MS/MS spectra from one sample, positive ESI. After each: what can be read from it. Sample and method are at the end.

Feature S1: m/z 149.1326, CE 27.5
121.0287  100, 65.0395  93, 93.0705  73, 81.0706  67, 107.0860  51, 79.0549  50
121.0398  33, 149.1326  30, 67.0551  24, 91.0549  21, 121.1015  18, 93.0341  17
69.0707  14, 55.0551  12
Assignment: Ion formula C11H17+; adduct and structure open.
Peak formulas, by exact mass: 149.1326 C11H17+ precursor | 121.1015 C9H13+ | 107.0860 C8H11+ | 93.0705 C7H9+ | 91.0549 C7H7+ | 81.0706 C6H9+ | 79.0549 C6H7+ | 69.0707 C5H9+ | 67.0551 C5H7+ | 65.0395 C5H5+ | 55.0551 C4H7+

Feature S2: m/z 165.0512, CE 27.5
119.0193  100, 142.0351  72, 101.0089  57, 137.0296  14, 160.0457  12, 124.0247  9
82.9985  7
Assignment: Likely magnesium adduct ion: MgC6H9N2O2+.

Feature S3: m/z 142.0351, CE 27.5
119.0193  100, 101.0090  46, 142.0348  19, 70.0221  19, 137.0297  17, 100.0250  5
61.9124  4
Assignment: Likely magnesium adduct ion: MgC4H8NO3+.

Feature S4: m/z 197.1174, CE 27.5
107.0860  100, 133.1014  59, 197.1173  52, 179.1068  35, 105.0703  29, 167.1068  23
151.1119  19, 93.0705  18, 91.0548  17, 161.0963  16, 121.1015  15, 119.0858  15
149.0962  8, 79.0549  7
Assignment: [M+H]+ of C11H16O3, probably Loliolide, CC1(C)CC(O)CC2(C)OC(=O)C=C12.
Possible structures for C11H16O3 [M+H]+ (probability): Loliolide, CC1(C)CC(O)CC2(C)OC(=O)C=C12: 0.73 | CC1C2CC(C1CO)C1C(=O)OCC21: 0.05 | not listed: 0.22
Peak formulas, by exact mass: 197.1173 C11H17O3+ precursor | 179.1068 C11H15O2+ | 167.1068 C10H15O2+ | 161.0963 C11H13O+ | 151.1119 C10H15O+ | 149.0962 C10H13O+ | 133.1014 C10H13+ | 121.1015 C9H13+ | 119.0858 C9H11+ | 107.0860 C8H11+ | 105.0703 C8H9+ | 93.0705 C7H9+ | 91.0548 C7H7+ | 79.0549 C6H7+

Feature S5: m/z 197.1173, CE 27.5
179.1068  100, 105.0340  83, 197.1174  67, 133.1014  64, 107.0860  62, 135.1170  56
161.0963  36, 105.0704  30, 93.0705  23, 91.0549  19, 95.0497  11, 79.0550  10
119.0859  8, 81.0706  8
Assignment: [M+H]+ of C11H16O3, probably Loliolide, CC1(C)CC(O)CC2(C)OC(=O)C=C12. Class: Benzofurans.
Possible structures for C11H16O3 [M+H]+ (probability): Loliolide, CC1(C)CC(O)CC2(C)OC(=O)C=C12: 0.82 | not listed: 0.18
Peak formulas, by exact mass: 197.1174 C11H17O3+ precursor | 179.1068 C11H15O2+ | 161.0963 C11H13O+ | 135.1170 C10H15+ | 133.1014 C10H13+ | 119.0859 C9H11+ | 107.0860 C8H11+ | 105.0704 C8H9+ | 105.0340 C7H5O+ | 95.0497 C6H7O+ | 93.0705 C7H9+ | 91.0549 C7H7+ | 81.0706 C6H9+ | 79.0550 C6H7+

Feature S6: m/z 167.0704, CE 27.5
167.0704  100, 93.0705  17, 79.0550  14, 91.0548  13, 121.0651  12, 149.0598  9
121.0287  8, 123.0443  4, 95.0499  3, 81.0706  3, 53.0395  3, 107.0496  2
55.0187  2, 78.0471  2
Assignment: Likely formula C9H10O3 ([M+H]+, ion C9H11O3+).
Peak formulas, by exact mass: 167.0704 C9H11O3+ precursor | 149.0598 C9H9O2+ | 123.0443 C7H7O2+ | 121.0651 C8H9O+ | 121.0287 C7H5O2+ | 107.0496 C7H7O+ | 95.0499 C6H7O+ | 93.0705 C7H9+ | 91.0548 C7H7+ | 81.0706 C6H9+ | 79.0550 C6H7+ | 78.0471 C6H6+• | 55.0187 C3H3O+ | 53.0395 C4H5+

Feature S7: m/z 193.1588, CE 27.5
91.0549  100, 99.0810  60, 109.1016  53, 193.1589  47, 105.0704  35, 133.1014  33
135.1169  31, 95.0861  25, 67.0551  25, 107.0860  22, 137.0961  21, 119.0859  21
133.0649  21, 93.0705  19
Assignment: Likely formula C13H20O ([M+H]+, ion C13H21O+).
Possible structures for C13H20O [M+H]+ (probability): Ionone, CC(=O)C=CC1C(C)=CCCC1(C)C: 0.13 | pseudoionone, CC(=O)C=CC=C(C)CCC=C(C)C: 0.13 | Edulan II, CC1CC=C2C(C)(C)CC=CC2(C)O1: 0.03 | not listed: 0.71
Peak formulas, by exact mass: 193.1589 C13H21O+ precursor | 137.0961 C9H13O+ | 135.1169 C10H15+ | 133.1014 C10H13+ | 119.0859 C9H11+ | 109.1016 C8H13+ | 107.0860 C8H11+ | 105.0704 C8H9+ | 99.0810 C6H11O+ | 95.0861 C7H11+ | 93.0705 C7H9+ | 91.0549 C7H7+ | 67.0551 C5H7+

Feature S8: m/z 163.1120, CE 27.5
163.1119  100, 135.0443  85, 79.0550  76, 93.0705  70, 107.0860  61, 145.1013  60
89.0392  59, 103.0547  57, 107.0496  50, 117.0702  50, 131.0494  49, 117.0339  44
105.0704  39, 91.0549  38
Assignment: Ion formula C11H15O+; adduct and structure open.
Peak formulas, by exact mass: 163.1119 C11H15O+ precursor | 145.1013 C11H13+ | 117.0702 C9H9+ | 107.0860 C8H11+ | 107.0496 C7H7O+ | 105.0704 C8H9+ | 103.0547 C8H7+ | 93.0705 C7H9+ | 91.0549 C7H7+ | 89.0392 C7H5+ | 79.0550 C6H7+

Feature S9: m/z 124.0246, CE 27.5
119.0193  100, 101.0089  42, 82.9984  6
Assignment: Likely magnesium adduct ion: MgC4H6NO2+.

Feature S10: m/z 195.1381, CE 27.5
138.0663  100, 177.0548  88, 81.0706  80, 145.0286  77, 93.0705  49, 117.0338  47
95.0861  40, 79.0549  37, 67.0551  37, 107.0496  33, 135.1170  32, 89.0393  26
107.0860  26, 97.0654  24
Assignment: Ion formula C12H19O2+; adduct and structure open.
Peak formulas, by exact mass: 135.1170 C10H15+ | 107.0860 C8H11+ | 107.0496 C7H7O+ | 97.0654 C6H9O+ | 95.0861 C7H11+ | 93.0705 C7H9+ | 89.0393 C7H5+ | 81.0706 C6H9+ | 79.0549 C6H7+ | 67.0551 C5H7+

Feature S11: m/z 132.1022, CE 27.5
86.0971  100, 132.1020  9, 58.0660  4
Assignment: Likely formula C6H13NO2 ([M+H]+, ion C6H14NO2+). Class: Carboxylic acids and derivatives.
Possible structures for C6H13NO2 [M+H]+ (probability): Leucine, CC(C)CC(N)C(=O)O: 0.30 | Norleucine, CCCCC(N)C(=O)O: 0.04 | 2-(propylamino)propanoic acid, CCCNC(C)C(=O)O: 0.03 | not listed: 0.63
Peak formulas, by exact mass: 132.1020 C6H14NO2+ precursor | 86.0971 C5H12N+ | 58.0660 C3H8N+

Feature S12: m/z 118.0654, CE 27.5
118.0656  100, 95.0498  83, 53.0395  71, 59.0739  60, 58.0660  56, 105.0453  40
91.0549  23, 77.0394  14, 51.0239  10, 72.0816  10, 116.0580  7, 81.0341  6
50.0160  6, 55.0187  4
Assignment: Ion formula C8H8N+; adduct and structure open.

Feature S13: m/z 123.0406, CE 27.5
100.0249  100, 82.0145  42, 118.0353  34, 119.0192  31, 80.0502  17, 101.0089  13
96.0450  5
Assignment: Likely magnesium adduct ion: MgC4H7N2O+.

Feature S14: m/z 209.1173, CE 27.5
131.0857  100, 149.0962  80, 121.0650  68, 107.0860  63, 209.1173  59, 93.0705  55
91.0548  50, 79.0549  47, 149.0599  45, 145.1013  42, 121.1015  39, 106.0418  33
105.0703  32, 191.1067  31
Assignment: [M+H-H2O]+ of C12H18O4; a weak lead is 12-hydroxyjasmonic acid, O=C(O)CC1CCC(=O)C1CC=CCCO or something close to it.
Possible structures for C12H18O4 [M+H-H2O]+ (probability): 12-hydroxyjasmonic acid, O=C(O)CC1CCC(=O)C1CC=CCCO: 0.22 | 4'-hydroxyjasmonic acid, CC(O)C=CCC1C(=O)CCC1CC(=O)O: 0.06 | not listed: 0.72
Peak formulas, by exact mass: 209.1173 C12H17O3+ precursor | 191.1067 C12H15O2+ | 149.0962 C10H13O+ | 149.0599 C9H9O2+ | 145.1013 C11H13+ | 131.0857 C10H11+ | 121.1015 C9H13+ | 121.0650 C8H9O+ | 107.0860 C8H11+ | 106.0418 C7H6O+• | 105.0703 C8H9+ | 93.0705 C7H9+ | 91.0548 C7H7+ | 79.0549 C6H7+

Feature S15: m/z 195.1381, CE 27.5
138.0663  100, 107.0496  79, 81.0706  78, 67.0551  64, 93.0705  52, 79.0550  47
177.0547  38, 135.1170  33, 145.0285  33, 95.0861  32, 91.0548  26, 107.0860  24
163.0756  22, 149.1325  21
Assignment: Ion formula C12H19O2+; adduct and structure open.
Peak formulas, by exact mass: 149.1325 C11H17+ | 135.1170 C10H15+ | 107.0860 C8H11+ | 107.0496 C7H7O+ | 95.0861 C7H11+ | 93.0705 C7H9+ | 91.0548 C7H7+ | 81.0706 C6H9+ | 79.0550 C6H7+ | 67.0551 C5H7+

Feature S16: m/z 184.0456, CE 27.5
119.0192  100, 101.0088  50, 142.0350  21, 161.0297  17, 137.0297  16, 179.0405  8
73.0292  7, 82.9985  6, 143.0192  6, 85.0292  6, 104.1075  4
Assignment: Likely magnesium adduct ion: MgC6H10NO4+.

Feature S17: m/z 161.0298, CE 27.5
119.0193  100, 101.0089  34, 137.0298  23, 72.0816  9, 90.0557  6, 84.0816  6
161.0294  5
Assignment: Likely magnesium adduct ion: MgC4H9O5+.

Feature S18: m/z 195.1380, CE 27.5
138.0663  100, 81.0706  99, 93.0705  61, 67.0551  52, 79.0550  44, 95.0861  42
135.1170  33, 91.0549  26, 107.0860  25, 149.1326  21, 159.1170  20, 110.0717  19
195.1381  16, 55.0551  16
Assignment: Ion formula C12H19O2+; adduct and structure open.
Peak formulas, by exact mass: 195.1381 C12H19O2+ precursor | 159.1170 C12H15+ | 149.1326 C11H17+ | 135.1170 C10H15+ | 107.0860 C8H11+ | 95.0861 C7H11+ | 93.0705 C7H9+ | 91.0549 C7H7+ | 81.0706 C6H9+ | 79.0550 C6H7+ | 67.0551 C5H7+ | 55.0551 C4H7+

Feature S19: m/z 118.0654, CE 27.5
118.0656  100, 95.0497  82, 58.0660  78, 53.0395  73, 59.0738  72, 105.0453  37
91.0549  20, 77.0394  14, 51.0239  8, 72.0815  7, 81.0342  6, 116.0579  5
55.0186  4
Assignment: Ion formula C8H8N+; adduct and structure open.

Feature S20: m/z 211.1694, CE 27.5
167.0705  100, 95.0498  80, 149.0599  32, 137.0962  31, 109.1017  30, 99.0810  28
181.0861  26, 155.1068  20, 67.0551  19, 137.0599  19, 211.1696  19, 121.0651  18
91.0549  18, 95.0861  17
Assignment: Likely formula C13H22O2 ([M+H]+, ion C13H23O2+).
Peak formulas, by exact mass: 211.1696 C13H23O2+ precursor | 155.1068 C9H15O2+ | 137.0962 C9H13O+ | 109.1017 C8H13+ | 99.0810 C6H11O+ | 95.0861 C7H11+ | 95.0498 C6H7O+ | 91.0549 C7H7+ | 67.0551 C5H7+

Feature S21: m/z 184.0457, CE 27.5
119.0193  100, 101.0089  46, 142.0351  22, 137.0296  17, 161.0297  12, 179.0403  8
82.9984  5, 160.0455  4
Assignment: Likely magnesium adduct ion: MgC6H10NO4+.

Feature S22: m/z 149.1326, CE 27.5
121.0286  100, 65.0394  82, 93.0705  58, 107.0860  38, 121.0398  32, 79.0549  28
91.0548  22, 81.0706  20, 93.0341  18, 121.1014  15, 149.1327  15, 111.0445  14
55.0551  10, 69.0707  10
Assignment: Ion formula C11H17+; adduct and structure open.
Peak formulas, by exact mass: 149.1327 C11H17+ precursor | 121.1014 C9H13+ | 107.0860 C8H11+ | 93.0705 C7H9+ | 91.0548 C7H7+ | 81.0706 C6H9+ | 79.0549 C6H7+ | 69.0707 C5H9+ | 65.0394 C5H5+ | 55.0551 C4H7+

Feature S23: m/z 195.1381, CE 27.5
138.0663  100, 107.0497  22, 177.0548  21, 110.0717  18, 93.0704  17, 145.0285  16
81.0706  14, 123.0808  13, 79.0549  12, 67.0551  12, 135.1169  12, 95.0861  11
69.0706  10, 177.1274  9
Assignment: Ion formula C12H19O2+; adduct and structure open.

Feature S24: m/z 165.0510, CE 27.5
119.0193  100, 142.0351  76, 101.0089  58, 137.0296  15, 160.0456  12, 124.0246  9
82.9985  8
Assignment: Likely magnesium adduct ion: MgC6H9N2O2+.

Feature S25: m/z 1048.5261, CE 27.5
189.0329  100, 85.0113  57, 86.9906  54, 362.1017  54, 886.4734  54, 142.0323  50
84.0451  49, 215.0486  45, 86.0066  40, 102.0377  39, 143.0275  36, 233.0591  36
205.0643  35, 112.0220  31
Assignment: Neutral losses: C6H10O5 to 886.4734.

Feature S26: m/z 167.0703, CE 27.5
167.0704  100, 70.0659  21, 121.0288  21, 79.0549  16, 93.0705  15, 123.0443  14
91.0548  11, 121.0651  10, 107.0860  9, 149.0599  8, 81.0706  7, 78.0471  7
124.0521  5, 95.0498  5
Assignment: Neutral losses: H2O to 149.0599, CH2O2 to 121.0651, C2H6O to 121.0288, C2H2O3 to 93.0705. By mass alone: 123.0443 C7H7O2+, 121.0651 C8H9O+, 107.0860 C8H11+, 95.0498 C6H7O+, 93.0705 C7H9+, 91.0548 C7H7+. Commonly read as 91.0548 (benzyl or tropylium), though other structures fit.

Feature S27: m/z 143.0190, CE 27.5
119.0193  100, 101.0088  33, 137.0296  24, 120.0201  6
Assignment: Likely magnesium adduct ion: MgC4H7O4+.

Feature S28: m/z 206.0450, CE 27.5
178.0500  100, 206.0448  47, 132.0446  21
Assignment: [M+H]+ of C10H7NO4, probably xanthurenic acid, O=C(O)c1cc(O)c2cccc(O)c2n1. Class: Quinolines and derivatives.
Possible structures for C10H7NO4 [M+H]+ (probability): xanthurenic acid, O=C(O)c1cc(O)c2cccc(O)c2n1: 0.72 | 6-hydroxykynurenic acid, O=C(O)c1cc(=O)c2cc(O)ccc2[nH]1: 0.04 | not listed: 0.24
Peak formulas, by exact mass: 206.0448 C10H8NO4+ precursor | 178.0500 C9H8NO3+ | 132.0446 C8H6NO+

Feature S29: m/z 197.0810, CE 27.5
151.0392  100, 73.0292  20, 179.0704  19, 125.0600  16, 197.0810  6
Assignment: Tentatively beta-Hydroxypropiovanillone, COc1cc(C(=O)CCO)ccc1O (C10H12O4, [M+H]+). Class: Organooxygen compounds.
Possible structures for C10H12O4 [M+H]+ (probability): beta-Hydroxypropiovanillone, COc1cc(C(=O)CCO)ccc1O: 0.57 | 3-hydroxy-1-(3-hydroxy-4-methoxyphenyl)propan-1-one, COc1ccc(C(=O)CCO)cc1O: 0.03 | not listed: 0.40
Peak formulas, by exact mass: 197.0810 C10H13O4+ precursor | 179.0704 C10H11O3+ | 151.0392 C8H7O3+ | 125.0600 C7H9O2+ | 73.0292 C3H5O2+

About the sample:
Study organism: Phyllostachys edulis
MS platform: Q Exactive
Data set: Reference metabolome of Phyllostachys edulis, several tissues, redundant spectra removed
